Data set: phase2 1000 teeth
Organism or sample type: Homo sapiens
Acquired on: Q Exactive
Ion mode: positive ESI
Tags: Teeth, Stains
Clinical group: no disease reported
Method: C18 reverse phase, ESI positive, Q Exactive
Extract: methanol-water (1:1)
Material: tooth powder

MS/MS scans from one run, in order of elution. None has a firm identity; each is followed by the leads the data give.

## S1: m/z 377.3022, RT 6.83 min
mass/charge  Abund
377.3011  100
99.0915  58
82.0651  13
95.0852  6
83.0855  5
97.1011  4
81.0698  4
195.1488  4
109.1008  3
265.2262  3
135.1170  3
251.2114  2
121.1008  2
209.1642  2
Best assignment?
The ion is C22H42NaO3+. Another ion of the same compound would help confirm this.

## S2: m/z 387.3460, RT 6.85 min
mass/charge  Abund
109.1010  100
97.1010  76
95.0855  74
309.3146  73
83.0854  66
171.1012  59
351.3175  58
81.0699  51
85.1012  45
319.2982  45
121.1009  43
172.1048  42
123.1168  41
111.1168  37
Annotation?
A weak lead: MG 20:0, C23H46O4, [M+H]+.
Peak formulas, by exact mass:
- 81.0699 C6H9+
- 83.0854 C6H11+
- 85.1012 C6H13+
- 95.0855 C7H11+
- 97.1010 C7H13+
- 109.1010 C8H13+
- 111.1168 C8H15+
- 121.1009 C9H13+
- 123.1168 C9H15+
- 171.1012 C9H15O3+
- 309.3146 C21H41O+ (C2H6O3 lost)
- 319.2982 C22H39O+ (CH8O3 lost)

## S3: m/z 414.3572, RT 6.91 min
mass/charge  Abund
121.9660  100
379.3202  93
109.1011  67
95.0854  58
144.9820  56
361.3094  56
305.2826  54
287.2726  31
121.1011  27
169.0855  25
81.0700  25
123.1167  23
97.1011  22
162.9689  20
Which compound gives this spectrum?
Best ion formula, uncertain: C24H48NO4+.
Peak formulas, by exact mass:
- 81.0700 C6H9+
- 95.0854 C7H11+
- 97.1011 C7H13+
- 109.1011 C8H13+
- 121.1011 C9H13+
- 123.1167 C9H15+
- 169.0855 C9H13O3+
- 287.2726 C21H35+
- 305.2826 C21H37O+
- 361.3094 C24H41O2+ (2 H2O + NH3 lost)
- 379.3202 C24H43O3+ (H2O + NH3 lost)
